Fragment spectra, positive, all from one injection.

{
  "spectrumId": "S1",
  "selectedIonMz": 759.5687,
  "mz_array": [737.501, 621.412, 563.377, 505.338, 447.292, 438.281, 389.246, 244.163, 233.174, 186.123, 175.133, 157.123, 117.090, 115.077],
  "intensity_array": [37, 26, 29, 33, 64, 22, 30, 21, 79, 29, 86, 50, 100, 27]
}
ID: Best ion formula, uncertain: C42H81NO8P+. The selected precursor is its M+1 isotope peak. Eluted at 756 s.

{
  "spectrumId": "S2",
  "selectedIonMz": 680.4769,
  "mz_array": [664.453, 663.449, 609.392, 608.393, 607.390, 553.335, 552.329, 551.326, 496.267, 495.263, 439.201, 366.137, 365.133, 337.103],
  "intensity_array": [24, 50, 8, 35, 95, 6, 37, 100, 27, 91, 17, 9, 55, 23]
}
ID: [M+NH4]+ of C42H63O4P, probably Tris(2,4-di-tert-butylphenyl)phosphate, CC(C)(C)c1ccc(OP(=O)(Oc2ccc(C(C)(C)C)cc2C(C)(C)C)Oc2ccc(C(C)(C)C)cc2C(C)(C)C)c(C(C)(C)C)c1. Class: Organic phosphoric acids and derivatives. This scan alone may not settle the call. Confidence 0.74. Eluted at 757 s.
Chance of each structure for C42H63O4P [M+NH4]+: Tris(2,4-di-tert-butylphenyl)phosphate, CC(C)(C)c1ccc(OP(=O)(Oc2ccc(C(C)(C)C)cc2C(C)(C)C)Oc2ccc(C(C)(C)C)cc2C(C)(C)C)c(C(C)(C)C)c1 (74%); not listed (26%)

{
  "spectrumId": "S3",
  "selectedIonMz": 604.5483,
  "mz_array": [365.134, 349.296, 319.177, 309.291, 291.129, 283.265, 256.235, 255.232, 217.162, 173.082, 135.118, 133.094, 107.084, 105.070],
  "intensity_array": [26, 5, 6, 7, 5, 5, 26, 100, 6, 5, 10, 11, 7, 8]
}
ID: Candidate ion formulas, none certain: C35H74NO6+, score 0.15. Fragments with one fitting formula: 107.084 C8H11+, 105.070 C8H9+. Eluted at 755 s.

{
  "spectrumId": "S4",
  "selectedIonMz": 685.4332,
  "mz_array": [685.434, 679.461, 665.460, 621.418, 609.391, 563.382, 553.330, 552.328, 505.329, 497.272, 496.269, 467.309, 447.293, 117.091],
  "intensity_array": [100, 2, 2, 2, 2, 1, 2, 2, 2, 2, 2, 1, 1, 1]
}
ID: The ion is C42H63NaO4P+. This ion alone may not settle the call. Eluted at 757 s.

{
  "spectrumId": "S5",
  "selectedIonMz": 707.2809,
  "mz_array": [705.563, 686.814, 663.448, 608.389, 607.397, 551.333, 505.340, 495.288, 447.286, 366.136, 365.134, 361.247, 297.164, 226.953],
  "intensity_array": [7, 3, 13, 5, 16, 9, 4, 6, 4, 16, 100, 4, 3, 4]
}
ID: Peaks explained: 495.288 C34H39O3+, 365.134 C20H22NaO5+. Best ion formula, uncertain: C40H44NaO10+. Confidence 0.78. Eluted at 755 s.

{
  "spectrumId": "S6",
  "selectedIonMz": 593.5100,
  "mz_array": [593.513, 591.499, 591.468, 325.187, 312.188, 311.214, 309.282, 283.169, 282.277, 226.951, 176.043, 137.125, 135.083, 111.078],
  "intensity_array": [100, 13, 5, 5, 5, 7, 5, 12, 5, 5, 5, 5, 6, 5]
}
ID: Best ion formula, uncertain: C35H70NaO5+. This ion alone may not settle the call. Eluted at 769 s.

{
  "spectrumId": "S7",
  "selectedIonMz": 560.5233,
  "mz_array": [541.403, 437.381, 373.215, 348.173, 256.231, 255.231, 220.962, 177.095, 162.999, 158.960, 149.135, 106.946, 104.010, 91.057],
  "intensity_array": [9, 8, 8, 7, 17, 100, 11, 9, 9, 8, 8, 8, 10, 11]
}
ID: C33H70NO5+; most likely C33H66O5 as [M+NH4]+. No structure assigned. This scan alone may not settle the call. Confidence 0.75. Eluted at 770 s.

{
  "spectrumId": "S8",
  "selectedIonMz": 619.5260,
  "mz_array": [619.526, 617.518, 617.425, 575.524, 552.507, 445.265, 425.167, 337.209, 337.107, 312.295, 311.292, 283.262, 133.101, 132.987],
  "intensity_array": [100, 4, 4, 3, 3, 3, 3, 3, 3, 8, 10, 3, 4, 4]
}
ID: Best ion formula, uncertain: C37H72NaO5+. This ion alone may not settle the call. Eluted at 773 s.

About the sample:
Organism or sample type: Homo sapiens
Acquired on: maXis
Study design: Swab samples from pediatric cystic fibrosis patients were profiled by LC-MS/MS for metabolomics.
Method: maXis LC-MS/MS
Clinical group: pediatric cystic fibrosis
Project: Pediatric CF samples
